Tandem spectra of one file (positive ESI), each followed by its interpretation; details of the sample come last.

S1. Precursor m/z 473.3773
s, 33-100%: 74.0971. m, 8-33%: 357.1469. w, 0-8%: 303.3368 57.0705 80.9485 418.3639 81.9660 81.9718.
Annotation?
By mass alone: 74.0971 C4H12N+, 57.0705 C4H9+. Candidate ion formulas, none certain: C26H53N2O3S+, score 0.23. tR 679 s.

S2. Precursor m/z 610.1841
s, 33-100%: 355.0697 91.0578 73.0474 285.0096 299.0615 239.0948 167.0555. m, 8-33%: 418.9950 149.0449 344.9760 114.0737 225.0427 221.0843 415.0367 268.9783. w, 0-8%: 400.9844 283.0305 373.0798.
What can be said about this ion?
Reads as siloxane background ion. tR 684 s.

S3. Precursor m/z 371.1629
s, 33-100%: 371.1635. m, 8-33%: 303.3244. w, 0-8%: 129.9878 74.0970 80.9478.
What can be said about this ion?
Reads as siloxane background ion. This scan alone may not settle the call. tR 725 s.

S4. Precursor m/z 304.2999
s, 33-100%: 304.2999 [C21H38N+ precursor]. m, 8-33%: 80.0501 [C5H6N+] 91.0548 [C7H7+]. w, 0-8%: 212.2368 57.0706 [C4H9+] 129.9876 58.0659 [C3H8N+] 80.9483 71.0860 [C5H11+] 85.1014 [C6H13+] 62.9823 76.0732 86.8918 66.0523.
Best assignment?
[M]+ of C21H38N; probably Benzododecinium, CCCCCCCCCCCC[N+](C)(C)Cc1ccccc1 or a near isomer. tR 699 s.
Chance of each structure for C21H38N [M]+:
- Benzododecinium, CCCCCCCCCCCC[N+](C)(C)Cc1ccccc1, p=0.71
- Cetylpyridinium, CCCCCCCCCCCCCCCC[n+]1ccccc1, p=0.06
- none of these, p=0.23

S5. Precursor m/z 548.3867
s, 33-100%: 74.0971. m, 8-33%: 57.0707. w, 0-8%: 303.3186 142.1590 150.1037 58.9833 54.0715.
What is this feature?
By mass alone: 74.0971 C4H12N+. Candidate ion formulas, none certain: C32H55NO4P+, score 0.18. tR 690 s.

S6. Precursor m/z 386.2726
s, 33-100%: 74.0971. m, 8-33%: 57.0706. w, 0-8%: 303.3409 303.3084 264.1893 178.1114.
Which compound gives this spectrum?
Candidate ion formulas, none certain: C21H40NO3S+, score 0.56. If right, neutral C21H39NO3S, [M+H]+. If C21H40NO3S+: assigned ions: 74.0971 C4H12N+, 57.0706 C4H9+. tR 725 s.

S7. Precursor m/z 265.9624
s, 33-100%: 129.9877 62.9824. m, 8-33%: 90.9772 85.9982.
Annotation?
Reads as inorganic or metal-containing ion. tR 738 s.

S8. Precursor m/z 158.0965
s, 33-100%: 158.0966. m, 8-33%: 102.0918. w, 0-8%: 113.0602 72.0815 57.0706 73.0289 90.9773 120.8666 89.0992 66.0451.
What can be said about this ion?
Tentative composition C11H12N+. Possibly formed in the source. tR 699 s.

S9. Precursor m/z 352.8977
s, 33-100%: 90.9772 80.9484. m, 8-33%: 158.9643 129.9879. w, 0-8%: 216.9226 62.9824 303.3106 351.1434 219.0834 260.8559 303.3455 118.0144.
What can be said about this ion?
Reads as inorganic or metal-containing ion. tR 740 s.

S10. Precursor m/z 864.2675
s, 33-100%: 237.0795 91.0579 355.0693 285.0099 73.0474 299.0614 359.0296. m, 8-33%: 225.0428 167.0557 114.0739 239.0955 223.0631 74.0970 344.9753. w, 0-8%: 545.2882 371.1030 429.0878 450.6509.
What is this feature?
Reads as siloxane background ion. tR 721 s.

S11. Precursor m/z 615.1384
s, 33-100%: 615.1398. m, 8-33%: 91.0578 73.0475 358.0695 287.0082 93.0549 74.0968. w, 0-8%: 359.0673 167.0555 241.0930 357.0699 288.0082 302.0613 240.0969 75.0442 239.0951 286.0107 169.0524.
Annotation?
By mass alone: 93.0549 C3H9O3+, 75.0442 C3H7O2+, 74.0968 C4H12N+. tR 683 s.

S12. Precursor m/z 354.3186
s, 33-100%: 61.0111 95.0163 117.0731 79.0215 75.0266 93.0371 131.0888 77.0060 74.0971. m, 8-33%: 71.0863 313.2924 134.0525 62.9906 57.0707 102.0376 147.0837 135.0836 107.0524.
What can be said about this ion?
By mass alone: 74.0971 C4H12N+. tR 680 s.

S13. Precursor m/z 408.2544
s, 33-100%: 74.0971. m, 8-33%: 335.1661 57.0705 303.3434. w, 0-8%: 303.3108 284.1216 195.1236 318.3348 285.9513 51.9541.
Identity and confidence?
By mass alone: 74.0971 C4H12N+, 57.0705 C4H9+. Candidate ion formulas, none certain: C26H34NO3+, score 0.28. tR 692 s.

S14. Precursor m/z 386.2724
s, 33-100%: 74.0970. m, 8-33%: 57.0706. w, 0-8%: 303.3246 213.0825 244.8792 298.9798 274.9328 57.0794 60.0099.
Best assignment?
By mass alone: 74.0970 C4H12N+. Candidate ion formulas, none certain: C21H40NO3S+, score 0.45. tR 699 s.

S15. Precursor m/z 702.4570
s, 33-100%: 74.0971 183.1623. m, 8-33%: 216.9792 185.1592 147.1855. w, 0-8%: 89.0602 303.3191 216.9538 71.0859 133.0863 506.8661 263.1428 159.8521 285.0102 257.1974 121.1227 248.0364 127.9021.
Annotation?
By mass alone: 89.0602 C4H9O2+, 74.0971 C4H12N+. tR 673 s.

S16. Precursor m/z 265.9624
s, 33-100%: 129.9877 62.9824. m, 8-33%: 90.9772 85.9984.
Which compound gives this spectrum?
Reads as inorganic or metal-containing ion. tR 711 s.

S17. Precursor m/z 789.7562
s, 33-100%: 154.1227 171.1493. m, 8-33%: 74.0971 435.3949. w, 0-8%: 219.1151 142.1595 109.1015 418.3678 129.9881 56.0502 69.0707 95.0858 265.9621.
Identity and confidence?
By mass alone: 171.1493 C9H19N2O+, 154.1227 C9H16NO+, 142.1595 C9H20N+, 74.0971 C4H12N+. tR 726 s.

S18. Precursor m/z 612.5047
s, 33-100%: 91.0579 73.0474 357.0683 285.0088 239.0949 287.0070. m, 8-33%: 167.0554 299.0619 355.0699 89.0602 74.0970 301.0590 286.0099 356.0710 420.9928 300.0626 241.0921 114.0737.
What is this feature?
Ion formula C32H70NO9+; adduct and structure open. This scan alone may not settle the call. tR 680 s.

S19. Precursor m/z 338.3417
s, 33-100%: 83.0861 [C6H11+] 69.0706 [C5H9+] 97.1016 [C7H13+] 57.0706 [C4H9+] 71.0862 [C5H11+] 95.0860 [C7H11+] 81.0705 [C6H9+] 338.3418 [C22H44NO+ precursor] 111.1172 [C8H15+] 135.1170 [C10H15+]. m, 8-33%: 109.1016 [C8H13+] 114.0917 [C6H12NO+] 55.0550 [C4H7+] 100.0762 [C5H10NO+] 85.1017 [C6H13+] 121.1016 [C9H13+] 303.3047 [C22H39+ (loss of H2O + NH3)] 149.1326 [C11H17+ (loss of C11H27NO)].
Which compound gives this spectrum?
Likely formula C22H43NO ([M+H]+, ion C22H44NO+). Likely class: Fatty Acyls. tR 704 s.

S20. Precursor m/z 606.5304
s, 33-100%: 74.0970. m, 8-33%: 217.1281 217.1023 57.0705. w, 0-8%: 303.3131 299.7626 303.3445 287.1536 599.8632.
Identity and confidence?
By mass alone: 74.0970 C4H12N+, 57.0705 C4H9+. Candidate ion formulas, none certain: C34H72NO7+, score 0.69. tR 684 s.

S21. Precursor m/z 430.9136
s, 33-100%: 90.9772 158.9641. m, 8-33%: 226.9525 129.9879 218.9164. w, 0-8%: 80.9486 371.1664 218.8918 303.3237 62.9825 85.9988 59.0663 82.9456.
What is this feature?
Likely salt cluster ion: C6H6O12Na7+. tR 723 s.

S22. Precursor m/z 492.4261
s, 33-100%: 74.0971 [C4H12N+]. m, 8-33%: 303.3235 57.0706 [C4H9+]. w, 0-8%: 188.7825 138.0564 [C7H8NO2+] 98.0942.
What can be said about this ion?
Tentative composition C27H58NO6+. Another ion of the same compound would help confirm this. tR 667 s.

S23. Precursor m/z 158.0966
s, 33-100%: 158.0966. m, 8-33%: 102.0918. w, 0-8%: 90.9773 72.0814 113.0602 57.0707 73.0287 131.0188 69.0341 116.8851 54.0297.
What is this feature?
Tentative composition C11H12N+. Possibly formed in the source. tR 728 s.

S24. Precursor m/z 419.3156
s, 33-100%: 149.0235 [C8H5O3+] 71.0862 [C5H11+] 85.1017 [C6H13+] 57.0706 [C4H9+]. w, 0-8%: 167.0352.
Identity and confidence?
Likely formula C26H42O4 ([M+H]+, ion C26H43O4+). Likely class: Benzene and substituted derivatives. tR 701 s.
Chance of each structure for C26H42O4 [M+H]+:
- Diisononyl phthalate, CC(C)CCCCCCOC(=O)c1ccccc1C(=O)OCCCCCCC(C)C, p=0.30
- Bis(3,5,5-trimethylhexyl) phthalate, CC(CCOC(=O)c1ccccc1C(=O)OCCC(C)CC(C)(C)C)CC(C)(C)C, p=0.05
- bis(2,4-dimethylheptyl) benzene-1,2-dicarboxylate, CCCC(C)CC(C)COC(=O)c1ccccc1C(=O)OCC(C)CC(C)CCC, p=0.03
- none of these, p=0.62

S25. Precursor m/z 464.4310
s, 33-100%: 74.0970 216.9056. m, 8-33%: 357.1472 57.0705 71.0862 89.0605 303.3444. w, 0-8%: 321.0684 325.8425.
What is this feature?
By mass alone: 74.0970 C4H12N+, 71.0862 C5H11+, 57.0705 C4H9+. tR 683 s.

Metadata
Source given for the study: environmental samples
Acquired on: Q Exactive HF
Study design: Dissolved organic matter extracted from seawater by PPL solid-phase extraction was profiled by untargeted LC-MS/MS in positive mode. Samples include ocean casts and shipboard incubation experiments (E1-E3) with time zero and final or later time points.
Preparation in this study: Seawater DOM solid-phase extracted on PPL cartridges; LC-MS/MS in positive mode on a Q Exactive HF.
Extract: PPL solid-phase extraction
Method: LC-MS/MS positive mode, Q Exactive HF
Material: seawater dissolved organic matter
Setting: ocean cast 12
Project: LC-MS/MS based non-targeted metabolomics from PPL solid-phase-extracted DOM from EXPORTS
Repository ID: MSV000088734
